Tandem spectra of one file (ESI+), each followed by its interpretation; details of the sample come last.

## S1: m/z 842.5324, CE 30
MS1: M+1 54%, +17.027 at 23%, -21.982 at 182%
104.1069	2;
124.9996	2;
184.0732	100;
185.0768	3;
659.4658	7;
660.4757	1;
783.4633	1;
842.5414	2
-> Ion formula probably C46H78NNaO9P+. This ion alone may not settle the call. Eluted at 5.0 min.
Peak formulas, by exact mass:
659.4658: C43H63O5+

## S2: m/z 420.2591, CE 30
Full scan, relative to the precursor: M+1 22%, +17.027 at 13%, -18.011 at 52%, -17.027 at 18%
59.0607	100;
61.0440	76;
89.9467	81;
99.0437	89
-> Ion formula probably C20H38NO8+. A better scan would help confirm this. Much of the strong signal is not assigned to this ion. Eluted at 5.0 min.

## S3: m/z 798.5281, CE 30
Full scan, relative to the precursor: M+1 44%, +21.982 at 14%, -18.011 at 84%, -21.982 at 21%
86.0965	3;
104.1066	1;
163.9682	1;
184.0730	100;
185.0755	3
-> Ion formula probably C43H77NO10P+. Eluted at 5.0 min.
Peak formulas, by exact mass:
184.0730: C5H15NO4P+

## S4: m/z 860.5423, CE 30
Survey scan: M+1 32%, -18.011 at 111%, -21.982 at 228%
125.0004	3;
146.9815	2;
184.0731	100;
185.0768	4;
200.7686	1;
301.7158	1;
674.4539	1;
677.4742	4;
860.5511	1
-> Ion formula probably C46H80NNaO10P+. This ion alone may not settle the call. Eluted at 5.0 min.

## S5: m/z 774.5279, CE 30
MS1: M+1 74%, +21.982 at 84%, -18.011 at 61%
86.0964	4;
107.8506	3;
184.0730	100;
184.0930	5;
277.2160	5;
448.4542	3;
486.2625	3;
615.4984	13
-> Ion formula probably C41H77NO10P+. A better scan would help confirm this. Eluted at 5.0 min.
Peak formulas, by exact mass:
615.4984: C39H67O5+
277.2160: C18H29O2+
184.0730: C5H15NO4P+
86.0964: C5H12N+

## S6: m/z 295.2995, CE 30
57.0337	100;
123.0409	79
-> Ion formula probably C20H39O+. A better scan would help confirm this. The spectrum may be mixed. Eluted at 5.0 min.
Peak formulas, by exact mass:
57.0337: C3H5O+

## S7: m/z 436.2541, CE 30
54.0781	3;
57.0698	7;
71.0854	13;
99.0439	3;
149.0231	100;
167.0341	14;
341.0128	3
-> Fragments with one fitting formula: 71.0854 C5H11+, 57.0698 C4H9+. The spectrum may be mixed. Eluted at 5.0 min.

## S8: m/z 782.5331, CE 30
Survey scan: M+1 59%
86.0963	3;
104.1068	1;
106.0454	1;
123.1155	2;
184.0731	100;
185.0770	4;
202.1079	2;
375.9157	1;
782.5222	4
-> Ion formula probably C43H77NO9P+. Eluted at 5.0 min.
Peak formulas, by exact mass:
782.5222: precursor
184.0731: C5H15NO4P+

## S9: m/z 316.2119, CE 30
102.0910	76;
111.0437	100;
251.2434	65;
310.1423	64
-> Ion formula probably C16H30NO5+. The spectrum may be mixed. Eluted at 5.0 min.
Peak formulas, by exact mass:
111.0437: C6H7O2+
102.0910: C5H12NO+

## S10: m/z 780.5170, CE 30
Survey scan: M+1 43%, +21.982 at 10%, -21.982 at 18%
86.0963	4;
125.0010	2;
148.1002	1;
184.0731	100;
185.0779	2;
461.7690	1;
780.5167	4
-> Ion formula probably C43H75NO9P+. A better scan would help confirm this. Eluted at 5.1 min.
Peak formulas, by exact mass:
780.5167: precursor
184.0731: C5H15NO4P+
86.0963: C5H12N+

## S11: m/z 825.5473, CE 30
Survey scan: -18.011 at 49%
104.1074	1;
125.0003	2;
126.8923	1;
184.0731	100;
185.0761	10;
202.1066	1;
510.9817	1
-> The ion is C45H79NO10P+. The selected precursor is its M+1 isotope peak. Eluted at 5.1 min.

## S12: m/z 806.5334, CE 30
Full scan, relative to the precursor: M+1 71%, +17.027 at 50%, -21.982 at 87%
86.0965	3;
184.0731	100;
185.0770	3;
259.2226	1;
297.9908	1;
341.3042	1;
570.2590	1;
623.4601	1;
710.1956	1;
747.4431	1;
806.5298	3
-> Ion formula probably C45H77NO9P+. Eluted at 5.1 min.
Peak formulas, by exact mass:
806.5298: precursor
184.0731: C5H15NO4P+

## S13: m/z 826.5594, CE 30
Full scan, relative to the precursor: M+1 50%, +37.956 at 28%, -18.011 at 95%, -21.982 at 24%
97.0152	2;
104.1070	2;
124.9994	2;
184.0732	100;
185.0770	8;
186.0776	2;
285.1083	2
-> Ion formula probably C45H81NO10P+. Eluted at 5.1 min.
Structure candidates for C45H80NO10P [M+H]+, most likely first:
CCCCCCCCCCCCCCCCC(=O)OCC(COP(=O)([O-])OCC[N+](C)(C)C)OC(=O)CCCC=CCC1C=CC(=O)C1C=CC(O)CCCCC 0.13
CCCCCCCCCCCCCCCCC(=O)OC(COC(=O)CCCC=CCC1C=CC(=O)C1C=CC(O)CCCCC)COP(=O)([O-])OCC[N+](C)(C)C 0.07
none of these 0.80
Peak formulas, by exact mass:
184.0732: C5H15NO4P+

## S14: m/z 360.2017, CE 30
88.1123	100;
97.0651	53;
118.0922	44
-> Ion formula probably C17H30NO7+. A better scan would help confirm this. The spectrum may be mixed. Eluted at 5.1 min.
Peak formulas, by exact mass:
97.0651: C6H9O+
88.1123: C5H14N+

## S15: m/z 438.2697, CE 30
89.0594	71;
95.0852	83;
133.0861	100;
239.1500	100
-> Ion formula probably C20H40NO9+. This ion alone may not settle the call. The spectrum may be mixed. Eluted at 5.1 min.
Peak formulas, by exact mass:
133.0861: C6H13O3+
95.0852: C7H11+
89.0594: C4H9O2+

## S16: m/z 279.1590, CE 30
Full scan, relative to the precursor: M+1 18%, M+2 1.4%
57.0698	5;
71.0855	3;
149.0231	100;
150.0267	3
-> Tentatively Dibutyl phthalate, CCCCOC(=O)c1ccccc1C(=O)OCCCC or a related isomer (C16H22O4, [M+H]+). Likely class: Benzene and substituted derivatives. Eluted at 5.1 min.
Structure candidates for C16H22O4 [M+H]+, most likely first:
Dibutyl phthalate, CCCCOC(=O)c1ccccc1C(=O)OCCCC 0.55
Diisobutyl phthalate, CC(C)COC(=O)c1ccccc1C(=O)OCC(C)C 0.11
none of these 0.34
Peak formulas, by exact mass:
149.0231: C8H5O3+
57.0698: C4H9+

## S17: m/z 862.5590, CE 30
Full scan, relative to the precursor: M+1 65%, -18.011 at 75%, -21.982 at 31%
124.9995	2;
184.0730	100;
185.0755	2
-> Ion formula probably C48H81NO10P+. Eluted at 5.1 min.
Structure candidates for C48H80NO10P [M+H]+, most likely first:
CCCCCC=CCC=CCC=CC=CC(=O)CCCC(=O)OC(COC(=O)CCCCCCCCc1oc(CCCCC)c(C)c1C)COP(=O)([O-])OCC[N+](C)(C)C 0.04
CCCCCC=CCC=CCC=CC=CC(=O)CCCC(=O)OC(COC(=O)CCCCCCCCCCc1oc(CCC)c(C)c1C)COP(=O)([O-])OCC[N+](C)(C)C 0.04
CCC=CC(O)CC=CC=CCC=CCC=CCCCC(=O)OC(COC(=O)CCCCCCCCc1oc(CCCCC)c(C)c1C)COP(=O)([O-])OCC[N+](C)(C)C 0.03
CCCCCC=CCC=CCC=CC=CC(=O)CCCC(=O)OCC(COP(=O)([O-])OCC[N+](C)(C)C)OC(=O)CCCCCCCCc1oc(CCCCC)c(C)c1C 0.03
none of these 0.86
Peak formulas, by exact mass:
184.0730: C5H15NO4P+

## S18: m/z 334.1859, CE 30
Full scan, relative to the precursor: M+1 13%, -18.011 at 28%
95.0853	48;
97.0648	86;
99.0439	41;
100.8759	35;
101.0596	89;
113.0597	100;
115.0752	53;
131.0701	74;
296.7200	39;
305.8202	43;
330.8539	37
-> Ion C15H28NO7+, likely [M+NH4]+ of C15H24O7; structure open. Eluted at 5.1 min.
Peak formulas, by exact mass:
131.0701: C6H11O3+
115.0752: C6H11O2+
113.0597: C6H9O2+
101.0596: C5H9O2+
99.0439: C5H7O2+
97.0648: C6H9O+
95.0853: C7H11+

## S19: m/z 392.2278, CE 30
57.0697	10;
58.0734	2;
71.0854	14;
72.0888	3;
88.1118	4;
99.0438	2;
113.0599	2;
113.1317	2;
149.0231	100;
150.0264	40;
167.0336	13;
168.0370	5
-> Ion formula probably C18H34NO8+. This ion alone may not settle the call. The spectrum may be mixed. Eluted at 5.1 min.
Peak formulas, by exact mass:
167.0336: C8H7O4+
149.0231: C8H5O3+
71.0854: C5H11+
57.0697: C4H9+

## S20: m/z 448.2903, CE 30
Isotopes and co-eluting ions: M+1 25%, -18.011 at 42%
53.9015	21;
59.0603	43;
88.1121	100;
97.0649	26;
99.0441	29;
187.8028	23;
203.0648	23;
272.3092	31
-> Fragments with one fitting formula: 99.0441 C5H7O2+, 97.0649 C6H9O+, 88.1121 C5H14N+, 59.0603 C2H7N2+. Eluted at 5.1 min.

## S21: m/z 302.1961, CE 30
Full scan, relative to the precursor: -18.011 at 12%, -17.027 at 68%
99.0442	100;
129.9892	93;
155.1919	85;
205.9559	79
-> Ion formula probably C15H28NO5+. Eluted at 5.1 min.
Peak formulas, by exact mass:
129.9892: C4H2O5+•
99.0442: C5H7O2+

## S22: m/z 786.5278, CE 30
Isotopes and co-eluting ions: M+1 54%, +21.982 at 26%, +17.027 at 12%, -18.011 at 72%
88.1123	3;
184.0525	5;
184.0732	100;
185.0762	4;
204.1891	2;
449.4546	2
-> Ion formula probably C42H77NO10P+. Eluted at 5.1 min.
Peak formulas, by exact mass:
184.0732: C5H15NO4P+

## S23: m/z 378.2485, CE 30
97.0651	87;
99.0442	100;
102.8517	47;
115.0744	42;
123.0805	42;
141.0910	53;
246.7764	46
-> Ion formula probably C18H36NO7+. The spectrum may be mixed. Eluted at 5.1 min.
Peak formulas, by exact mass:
141.0910: C8H13O2+
123.0805: C8H11O+
115.0744: C6H11O2+
99.0442: C5H7O2+
97.0651: C6H9O+

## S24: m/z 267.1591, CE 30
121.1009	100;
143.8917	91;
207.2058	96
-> Ion formula probably C15H23O4+. The spectrum may be mixed. Eluted at 5.1 min.

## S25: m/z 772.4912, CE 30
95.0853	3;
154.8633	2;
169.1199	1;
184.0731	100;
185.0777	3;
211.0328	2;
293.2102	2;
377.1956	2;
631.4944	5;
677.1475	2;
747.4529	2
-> Tentatively the lipid PC 36:9 (C44H70NO8P, [M+H]+). The spectrum may be mixed. Eluted at 5.1 min.
Peak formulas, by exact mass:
184.0731: C5H15NO4P+

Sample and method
Mass spectrometer: Thermo Orbitrap ID-X Tribrid
Method: positive mode lipidomics, C18
Run type: pooled QC
Run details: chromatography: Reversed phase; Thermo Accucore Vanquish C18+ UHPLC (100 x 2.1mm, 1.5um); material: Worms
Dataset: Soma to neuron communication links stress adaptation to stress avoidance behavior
